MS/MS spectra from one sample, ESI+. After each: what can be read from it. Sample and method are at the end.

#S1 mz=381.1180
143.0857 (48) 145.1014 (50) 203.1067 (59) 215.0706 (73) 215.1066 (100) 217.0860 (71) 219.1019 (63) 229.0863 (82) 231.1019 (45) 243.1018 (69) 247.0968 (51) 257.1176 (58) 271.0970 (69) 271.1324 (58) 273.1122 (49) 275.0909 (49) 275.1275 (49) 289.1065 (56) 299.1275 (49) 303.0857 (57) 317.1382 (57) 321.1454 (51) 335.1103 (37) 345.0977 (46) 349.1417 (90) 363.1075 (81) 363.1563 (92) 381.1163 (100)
Ion formula probably C18H21O9+. Estimated probability 0.54. Elutes at 6.1 min.
Possible structures for C18H20O9 [M+H]+ (probability): CC12C(=O)OC3C1C(C)(C1=CC(=O)OC(C(O)CO)C14OC34)C1OC1C2O: 19%; none of these: 81%
Peak formulas, by exact mass: 143.0857: C11H11+; 145.1014: C11H13+; 203.1067: C13H15O2+; 215.0706: C13H11O3+; 215.1066: C14H15O2+; 217.0860: C13H13O3+; 219.1019: C13H15O3+; 229.0863: C14H13O3+; 231.1019: C14H15O3+; 243.1018: C15H15O3+; 247.0968: C14H15O4+; 257.1176: C16H17O3+; 271.0970: C16H15O4+; 273.1122: C16H17O4+; 275.0909: C15H15O5+; 275.1275: C16H19O4+; 289.1065: C16H17O5+; 303.0857: C16H15O6+; 345.0977: C18H17O7+; 363.1075: C18H19O8+; 381.1163: C18H21O9+ precursor

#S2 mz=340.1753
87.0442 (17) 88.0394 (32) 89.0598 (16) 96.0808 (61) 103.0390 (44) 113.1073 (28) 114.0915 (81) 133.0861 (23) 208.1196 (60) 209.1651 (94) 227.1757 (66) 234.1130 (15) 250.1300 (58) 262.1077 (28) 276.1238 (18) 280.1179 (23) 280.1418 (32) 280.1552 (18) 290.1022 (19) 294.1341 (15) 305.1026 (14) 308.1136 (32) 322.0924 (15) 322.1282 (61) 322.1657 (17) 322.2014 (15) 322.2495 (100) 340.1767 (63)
Composition C17H26NO6+; not identified further. This scan alone may not settle the call. Elutes at 6.2 min.

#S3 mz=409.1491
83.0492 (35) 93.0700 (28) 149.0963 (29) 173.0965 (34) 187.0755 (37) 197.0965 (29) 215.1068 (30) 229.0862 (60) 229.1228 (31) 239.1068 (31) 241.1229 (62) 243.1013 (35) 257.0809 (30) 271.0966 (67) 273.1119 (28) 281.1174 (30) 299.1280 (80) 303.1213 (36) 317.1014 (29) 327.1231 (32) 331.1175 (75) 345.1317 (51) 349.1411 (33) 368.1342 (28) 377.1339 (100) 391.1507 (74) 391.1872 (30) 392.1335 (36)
Ion formula probably C20H25O9+. Class: Prenol lipids. Estimated probability 0.85. Elutes at 6.2 min.
Peak formulas, by exact mass: 83.0492: C5H7O+; 93.0700: C7H9+; 149.0963: C10H13O+; 173.0965: C12H13O+; 187.0755: C12H11O2+; 197.0965: C14H13O+; 215.1068: C14H15O2+; 229.0862: C14H13O3+; 229.1228: C15H17O2+; 239.1068: C16H15O2+; 241.1229: C16H17O2+; 243.1013: C15H15O3+; 257.0809: C15H13O4+; 271.0966: C16H15O4+; 273.1119: C16H17O4+; 281.1174: C18H17O3+; 299.1280: C18H19O4+; 317.1014: C17H17O6+; 327.1231: C19H19O5+; 331.1175: C18H19O6+

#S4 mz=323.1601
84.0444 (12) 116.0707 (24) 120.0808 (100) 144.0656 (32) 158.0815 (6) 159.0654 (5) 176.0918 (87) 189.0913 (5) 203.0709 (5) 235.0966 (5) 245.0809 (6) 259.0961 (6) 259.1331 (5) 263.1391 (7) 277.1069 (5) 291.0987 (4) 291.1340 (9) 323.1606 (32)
Likely COC(=O)CCC(NC(=O)C(N)Cc1ccccc1)C(=O)OC or a close isomer (C16H22N2O5, [M+H]+). Class: Carboxylic acids and derivatives. Estimated probability 0.71. Elutes at 6.3 min.
Possible structures for C16H22N2O5 [M+H]+ (probability): COC(=O)CCC(NC(=O)C(N)Cc1ccccc1)C(=O)OC: 71%; none of these: 29%
Peak formulas, by exact mass: 84.0444: C4H6NO+; 116.0707: C5H10NO2+; 120.0808: C8H10N+; 144.0656: C6H10NO3+; 158.0815: C7H12NO3+; 159.0654: C7H11O4+; 176.0918: C7H14NO4+; 189.0913: C12H13O2+; 203.0709: C12H11O3+; 235.0966: C13H15O4+; 245.0809: C14H13O4+; 259.0961: C15H15O4+; 263.1391: C14H19N2O3+; 277.1069: C15H17O5+; 291.1340: C15H19N2O4+; 323.1606: C16H23N2O5+ precursor

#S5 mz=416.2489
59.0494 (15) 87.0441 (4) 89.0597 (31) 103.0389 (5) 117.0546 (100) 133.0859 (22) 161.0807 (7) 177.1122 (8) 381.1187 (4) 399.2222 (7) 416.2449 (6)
Tentatively COC(=O)COCCOCCOCCOCCOCCOCCOCCO or a related isomer (C17H34O10, [M+NH4]+). Class: Carboxylic acids and derivatives. Estimated probability 0.52. Elutes at 6.3 min.
Possible structures for C17H34O10 [M+NH4]+ (probability): COC(=O)COCCOCCOCCOCCOCCOCCOCCO: 38%; none of these: 62%
Peak formulas, by exact mass: 59.0494: C3H7O+; 87.0441: C4H7O2+; 89.0597: C4H9O2+; 103.0389: C4H7O3+; 117.0546: C5H9O3+; 133.0859: C6H13O3+; 161.0807: C7H13O4+; 177.1122: C8H17O4+; 399.2222: C17H35O10+; 416.2449: C17H38NO10+ precursor

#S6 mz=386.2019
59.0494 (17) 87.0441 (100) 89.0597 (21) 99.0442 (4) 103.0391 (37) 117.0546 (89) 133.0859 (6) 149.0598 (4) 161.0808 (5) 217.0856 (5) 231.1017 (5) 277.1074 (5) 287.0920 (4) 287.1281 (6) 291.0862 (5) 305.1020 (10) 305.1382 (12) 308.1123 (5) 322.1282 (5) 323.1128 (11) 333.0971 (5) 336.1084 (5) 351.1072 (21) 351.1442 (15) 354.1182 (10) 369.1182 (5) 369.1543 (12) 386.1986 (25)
Tentatively COC(=O)COCCOCCOCCOCCOCCOCC(=O)O or a related isomer (C15H28O10, [M+NH4]+). Estimated probability 0.50. Elutes at 6.3 min.
Possible structures for C15H28O10 [M+NH4]+ (probability): COC(=O)COCCOCCOCCOCCOCCOCC(=O)O: 25%; none of these: 75%
Peak formulas, by exact mass: 59.0494: C3H7O+; 87.0441: C4H7O2+; 89.0597: C4H9O2+; 99.0442: C5H7O2+; 103.0391: C4H7O3+; 117.0546: C5H9O3+; 133.0859: C6H13O3+; 149.0598: C9H9O2+; 161.0808: C7H13O4+; 386.1986: C15H32NO10+ precursor

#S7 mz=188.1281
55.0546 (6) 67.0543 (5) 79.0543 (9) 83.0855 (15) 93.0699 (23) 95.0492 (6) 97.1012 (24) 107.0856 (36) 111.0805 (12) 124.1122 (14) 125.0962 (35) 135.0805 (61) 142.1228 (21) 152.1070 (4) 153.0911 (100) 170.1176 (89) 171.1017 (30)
[M+H]+ of C9H17NO3; best candidate, uncertain: 9-amino-9-oxononanoic acid, NC(=O)CCCCCCCC(=O)O. Class: Fatty Acyls. Estimated probability 0.52. Elutes at 6.3 min.
Possible structures for C9H17NO3 [M+H]+ (probability): 9-amino-9-oxononanoic acid, NC(=O)CCCCCCCC(=O)O: 52%; 8-amino-7-oxononanoic acid, CC(N)C(=O)CCCCCC(=O)O: 7%; 8-amino-2-methyl-8-oxooctanoic acid, CC(CCCCCC(N)=O)C(=O)O: 5%; none of these: 36%
Peak formulas, by exact mass: 55.0546: C4H7+; 67.0543: C5H7+; 79.0543: C6H7+; 83.0855: C6H11+; 93.0699: C7H9+; 95.0492: C6H7O+; 97.1012: C7H13+; 107.0856: C8H11+; 111.0805: C7H11O+; 124.1122: C8H14N+; 125.0962: C8H13O+; 135.0805: C9H11O+; 142.1228: C8H16NO+; 152.1070: C9H14NO+; 153.0911: C9H13O2+; 170.1176: C9H16NO2+; 171.1017: C9H15O3+

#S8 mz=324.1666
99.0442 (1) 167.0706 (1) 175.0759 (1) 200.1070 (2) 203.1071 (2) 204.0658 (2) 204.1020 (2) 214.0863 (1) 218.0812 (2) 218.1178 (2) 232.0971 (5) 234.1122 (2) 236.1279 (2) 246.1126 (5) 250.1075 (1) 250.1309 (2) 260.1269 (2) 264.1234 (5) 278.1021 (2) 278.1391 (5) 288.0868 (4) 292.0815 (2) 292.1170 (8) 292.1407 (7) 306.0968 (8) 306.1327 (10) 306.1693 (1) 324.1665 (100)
Reads as metal adduct ion. Estimated probability 0.64. Elutes at 6.4 min.

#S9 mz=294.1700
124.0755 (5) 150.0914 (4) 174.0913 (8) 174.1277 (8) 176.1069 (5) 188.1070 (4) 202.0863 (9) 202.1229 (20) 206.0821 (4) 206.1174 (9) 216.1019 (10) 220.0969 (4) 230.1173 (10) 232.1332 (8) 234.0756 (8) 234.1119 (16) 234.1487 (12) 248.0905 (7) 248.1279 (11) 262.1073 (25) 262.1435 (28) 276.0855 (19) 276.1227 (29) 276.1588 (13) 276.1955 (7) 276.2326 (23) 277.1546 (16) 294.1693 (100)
Ion formula probably C16H24NO4+. Estimated probability 0.82. Elutes at 6.4 min.
Peak formulas, by exact mass: 124.0755: C7H10NO+; 150.0914: C9H12NO+; 174.0913: C11H12NO+; 174.1277: C12H16N+; 176.1069: C11H14NO+; 188.1070: C12H14NO+; 202.1229: C13H16NO+; 206.0821: C11H12NO3+; 206.1174: C12H16NO2+; 216.1019: C13H14NO2+; 220.0969: C12H14NO3+; 230.1173: C14H16NO2+; 232.1332: C14H18NO2+; 234.1119: C13H16NO3+; 234.1487: C14H20NO2+; 248.1279: C14H18NO3+; 262.1435: C15H20NO3+; 276.1588: C16H22NO3+; 294.1693: C16H24NO4+ precursor

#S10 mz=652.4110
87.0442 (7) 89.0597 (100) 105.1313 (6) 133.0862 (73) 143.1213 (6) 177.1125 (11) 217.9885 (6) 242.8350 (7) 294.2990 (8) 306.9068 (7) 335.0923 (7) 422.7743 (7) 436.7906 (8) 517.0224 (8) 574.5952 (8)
[M+NH4]+ of C28H58O15, probably HO-PEG14-OH, OCCOCCOCCOCCOCCOCCOCCOCCOCCOCCOCCOCCOCCOCCO. Class: Organooxygen compounds. Estimated probability 0.82. Elutes at 6.4 min.
Possible structures for C28H58O15 [M+NH4]+ (probability): HO-PEG14-OH, OCCOCCOCCOCCOCCOCCOCCOCCOCCOCCOCCOCCOCCOCCO: 82%; none of these: 18%
Peak formulas, by exact mass: 87.0442: C4H7O2+; 89.0597: C4H9O2+ (piece *CCOCCO); 133.0862: C6H13O3+ (piece *CCOCCOCCO); 177.1125: C8H17O4+ (piece *CCOCCOCCOCCO)

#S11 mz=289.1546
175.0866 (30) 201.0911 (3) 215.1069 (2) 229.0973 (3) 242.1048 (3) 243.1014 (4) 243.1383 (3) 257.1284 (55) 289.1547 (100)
C16H21N2O3+; most likely C16H20N2O3 as [M+H]+. No structure assigned. This scan alone may not settle the call. Estimated probability 0.71. Elutes at 6.5 min.
Peak formulas, by exact mass: 175.0866: C10H11N2O+; 201.0911: C13H13O2+; 215.1069: C14H15O2+; 229.0973: C13H13N2O2+; 243.1014: C15H15O3+; 257.1284: C15H17N2O2+; 289.1547: C16H21N2O3+ precursor

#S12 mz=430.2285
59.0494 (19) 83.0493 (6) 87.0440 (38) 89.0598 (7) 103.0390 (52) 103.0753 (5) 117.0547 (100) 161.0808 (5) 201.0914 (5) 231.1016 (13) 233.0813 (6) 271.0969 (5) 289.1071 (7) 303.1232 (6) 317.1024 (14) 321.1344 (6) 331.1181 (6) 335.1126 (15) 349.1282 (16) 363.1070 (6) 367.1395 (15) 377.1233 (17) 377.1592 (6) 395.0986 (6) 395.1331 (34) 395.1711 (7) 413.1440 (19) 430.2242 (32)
Tentatively COC(=O)COCCOCCOCCOCCOCCOCCOCC(=O)O or a related isomer (C17H32O11, [M+NH4]+). Class: Carboxylic acids and derivatives. Estimated probability 0.51. Elutes at 6.5 min.
Possible structures for C17H32O11 [M+NH4]+ (probability): COC(=O)COCCOCCOCCOCCOCCOCCOCC(=O)O: 44%; none of these: 56%
Peak formulas, by exact mass: 59.0494: C3H7O+; 83.0493: C5H7O+; 87.0440: C4H7O2+; 89.0598: C4H9O2+; 103.0390: C4H7O3+; 103.0753: C5H11O2+; 117.0547: C5H9O3+; 161.0808: C7H13O4+; 201.0914: C13H13O2+; 231.1016: C14H15O3+; 233.0813: C13H13O4+; 430.2242: C17H36NO11+ precursor

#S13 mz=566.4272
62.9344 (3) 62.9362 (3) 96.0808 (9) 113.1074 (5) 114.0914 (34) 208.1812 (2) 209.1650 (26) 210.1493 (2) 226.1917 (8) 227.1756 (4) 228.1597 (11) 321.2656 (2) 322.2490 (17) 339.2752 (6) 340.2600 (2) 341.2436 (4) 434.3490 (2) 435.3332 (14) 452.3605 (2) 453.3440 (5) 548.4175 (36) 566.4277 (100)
[M+H]+ of C30H55N5O5; best candidate, uncertain: O=C1CCCCCNC(=O)CCCCCNC(=O)CCCCCNC(=O)CCCCCNC(=O)CCCCCN1. Estimated probability 0.58. Elutes at 6.5 min.
Possible structures for C30H55N5O5 [M+H]+ (probability): O=C1CCCCCNC(=O)CCCCCNC(=O)CCCCCNC(=O)CCCCCNC(=O)CCCCCN1: 58%; none of these: 42%
Peak formulas, by exact mass: 96.0808: C6H10N+; 113.1074: C6H13N2+; 114.0914: C6H12NO+; 208.1812: C12H22N3+; 209.1650: C12H21N2O+; 210.1493: C12H20NO2+; 226.1917: C12H24N3O+; 227.1756: C12H23N2O2+; 228.1597: C12H22NO3+; 321.2656: C18H33N4O+; 322.2490: C18H32N3O2+; 339.2752: C18H35N4O2+; 340.2600: C18H34N3O3+; 341.2436: C18H33N2O4+; 434.3490: C24H44N5O2+; 435.3332: C24H43N4O3+; 452.3605: C24H46N5O3+; 453.3440: C24H45N4O4+; 548.4175: C30H54N5O4+; 566.4277: C30H56N5O5+ precursor

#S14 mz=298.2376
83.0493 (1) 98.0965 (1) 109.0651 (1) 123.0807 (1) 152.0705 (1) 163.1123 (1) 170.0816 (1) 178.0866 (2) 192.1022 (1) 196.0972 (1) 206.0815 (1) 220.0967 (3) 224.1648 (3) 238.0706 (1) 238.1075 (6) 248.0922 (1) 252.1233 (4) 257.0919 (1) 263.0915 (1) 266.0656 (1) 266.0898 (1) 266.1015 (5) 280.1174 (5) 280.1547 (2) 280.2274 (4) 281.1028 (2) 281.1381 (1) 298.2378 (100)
Ion formula probably C17H32NO3+. Elutes at 6.6 min.

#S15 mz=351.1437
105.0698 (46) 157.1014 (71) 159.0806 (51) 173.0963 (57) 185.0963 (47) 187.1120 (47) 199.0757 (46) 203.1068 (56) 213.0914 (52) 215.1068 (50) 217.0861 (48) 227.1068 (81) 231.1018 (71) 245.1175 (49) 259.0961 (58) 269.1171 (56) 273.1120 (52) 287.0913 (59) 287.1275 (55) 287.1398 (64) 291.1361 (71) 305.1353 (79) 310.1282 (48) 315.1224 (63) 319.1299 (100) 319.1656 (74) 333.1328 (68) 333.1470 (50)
Ion formula probably C18H23O7+. Estimated probability 0.81. Elutes at 6.6 min.
Peak formulas, by exact mass: 105.0698: C8H9+; 157.1014: C12H13+; 159.0806: C11H11O+; 173.0963: C12H13O+; 185.0963: C13H13O+; 187.1120: C13H15O+; 199.0757: C13H11O2+; 203.1068: C13H15O2+; 213.0914: C14H13O2+; 215.1068: C14H15O2+; 217.0861: C13H13O3+; 227.1068: C15H15O2+; 231.1018: C14H15O3+; 245.1175: C15H17O3+; 259.0961: C15H15O4+; 269.1171: C17H17O3+; 273.1120: C16H17O4+; 287.0913: C16H15O5+; 287.1275: C17H19O4+; 315.1224: C18H19O5+; 333.1328: C18H21O6+

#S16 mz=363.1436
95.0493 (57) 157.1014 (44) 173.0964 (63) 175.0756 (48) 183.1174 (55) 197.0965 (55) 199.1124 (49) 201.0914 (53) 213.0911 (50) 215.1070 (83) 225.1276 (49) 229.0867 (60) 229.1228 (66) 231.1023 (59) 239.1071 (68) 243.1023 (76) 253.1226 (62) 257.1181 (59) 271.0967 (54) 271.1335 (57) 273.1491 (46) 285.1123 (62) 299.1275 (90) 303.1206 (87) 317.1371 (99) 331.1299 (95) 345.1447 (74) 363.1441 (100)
C19H23O7+; most likely C19H22O7 as [M+H]+. No structure assigned. Estimated probability 0.95. Elutes at 6.7 min.
Possible structures for C19H22O7 [M+H]+ (probability): Nagilactone C, CC(C)c1oc(=O)cc2c1C(O)C1OC(=O)C3(C)C(O)C4OC4C2(C)C13: 42%; CC1C(=O)OC2CC34C5OC(=O)C3(OC3OC(=O)C(C)C34C(C)C5C)C21: 7%; CC(CO)C1OC(=O)C=C2C3(C)CC4OC4C4(C)C(=O)OC(C34)C3OC213: 6%; none of these: 45%
Peak formulas, by exact mass: 95.0493: C6H7O+; 157.1014: C12H13+; 173.0964: C12H13O+; 175.0756: C11H11O2+; 183.1174: C14H15+; 197.0965: C14H13O+; 199.1124: C14H15O+; 201.0914: C13H13O2+; 213.0911: C14H13O2+; 215.1070: C14H15O2+; 225.1276: C16H17O+; 229.0867: C14H13O3+; 229.1228: C15H17O2+; 231.1023: C14H15O3+; 239.1071: C16H15O2+; 243.1023: C15H15O3+; 253.1226: C17H17O2+; 257.1181: C16H17O3+; 271.0967: C16H15O4+; 271.1335: C17H19O3+; 273.1491: C17H21O3+; 285.1123: C17H17O4+; 299.1275: C18H19O4+; 363.1441: C19H23O7+ precursor

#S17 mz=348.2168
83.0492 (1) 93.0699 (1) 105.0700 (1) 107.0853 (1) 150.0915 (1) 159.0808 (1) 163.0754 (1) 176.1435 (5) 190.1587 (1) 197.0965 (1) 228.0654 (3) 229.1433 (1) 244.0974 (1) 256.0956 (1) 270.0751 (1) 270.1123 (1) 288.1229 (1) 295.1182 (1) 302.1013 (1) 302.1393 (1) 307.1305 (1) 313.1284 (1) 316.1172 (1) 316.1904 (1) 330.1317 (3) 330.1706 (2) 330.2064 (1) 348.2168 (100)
C20H30NO4+; most likely C20H29NO4 as [M+H]+. No structure assigned. Estimated probability 0.78. Elutes at 6.8 min.
Peak formulas, by exact mass: 83.0492: C5H7O+; 93.0699: C7H9+; 105.0700: C8H9+; 107.0853: C8H11+; 150.0915: C9H12NO+; 159.0808: C11H11O+; 163.0754: C10H11O2+; 176.1435: C12H18N+; 190.1587: C13H20N+; 229.1433: C12H21O4+; 316.1904: C19H26NO3+; 330.2064: C20H28NO3+; 348.2168: C20H30NO4+ precursor

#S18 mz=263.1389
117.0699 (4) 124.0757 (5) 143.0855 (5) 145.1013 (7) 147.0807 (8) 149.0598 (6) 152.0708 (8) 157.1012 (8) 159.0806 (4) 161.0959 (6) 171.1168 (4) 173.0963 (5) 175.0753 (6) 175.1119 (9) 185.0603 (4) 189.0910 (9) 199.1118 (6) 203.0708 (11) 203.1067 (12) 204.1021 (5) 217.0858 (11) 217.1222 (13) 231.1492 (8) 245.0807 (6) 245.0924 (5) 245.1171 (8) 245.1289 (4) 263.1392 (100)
Composition C14H19N2O3+; not identified further. Estimated probability 0.91. Elutes at 6.8 min.
Peak formulas, by exact mass: 117.0699: C9H9+; 124.0757: C7H10NO+; 143.0855: C11H11+; 145.1013: C11H13+; 147.0807: C10H11O+; 149.0598: C9H9O2+; 152.0708: C8H10NO2+; 157.1012: C12H13+; 159.0806: C11H11O+; 161.0959: C11H13O+; 171.1168: C13H15+; 173.0963: C12H13O+; 175.0753: C11H11O2+; 175.1119: C12H15O+; 185.0603: C12H9O2+; 189.0910: C12H13O2+; 203.0708: C12H11O3+; 203.1067: C13H15O2+; 204.1021: C12H14NO2+; 217.0858: C13H13O3+; 245.1289: C14H17N2O2+; 263.1392: C14H19N2O3+ precursor

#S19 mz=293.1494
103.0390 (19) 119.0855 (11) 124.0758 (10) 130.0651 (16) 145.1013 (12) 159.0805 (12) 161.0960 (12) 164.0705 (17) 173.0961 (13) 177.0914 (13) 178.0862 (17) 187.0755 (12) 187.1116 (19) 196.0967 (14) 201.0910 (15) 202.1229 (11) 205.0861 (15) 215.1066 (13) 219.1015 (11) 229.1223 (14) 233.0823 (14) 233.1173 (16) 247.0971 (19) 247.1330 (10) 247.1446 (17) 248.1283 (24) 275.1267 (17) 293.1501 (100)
C15H21N2O4+; most likely C15H20N2O4 as [M+H]+. No structure assigned. Estimated probability 0.79. Elutes at 6.8 min.
Peak formulas, by exact mass: 103.0390: C4H7O3+; 119.0855: C9H11+; 124.0758: C7H10NO+; 130.0651: C9H8N+; 145.1013: C11H13+; 159.0805: C11H11O+; 161.0960: C11H13O+; 164.0705: C9H10NO2+; 173.0961: C12H13O+; 177.0914: C11H13O2+; 178.0862: C10H12NO2+; 187.0755: C12H11O2+; 187.1116: C13H15O+; 196.0967: C10H14NO3+; 201.0910: C13H13O2+; 202.1229: C13H16NO+; 205.0861: C12H13O3+; 215.1066: C14H15O2+; 219.1015: C13H15O3+; 233.1173: C14H17O3+; 247.0971: C14H15O4+; 247.1446: C14H19N2O2+; 248.1283: C14H18NO3+; 293.1501: C15H21N2O4+ precursor

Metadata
Listed for the study as a whole: Synechococcus, environmental samples
Instrument: Q Exactive
Study design: Interlaboratory comparison of LC-MS/MS profiling of marine dissolved organic matter and algal extracts. Samples from one lab were run in positive mode with replicate injections.
Preparation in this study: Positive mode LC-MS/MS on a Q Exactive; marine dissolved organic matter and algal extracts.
Method: positive mode MS/MS, Q Exactive
Project: DOM Interlab-LCMS 2021 - lab22
Repository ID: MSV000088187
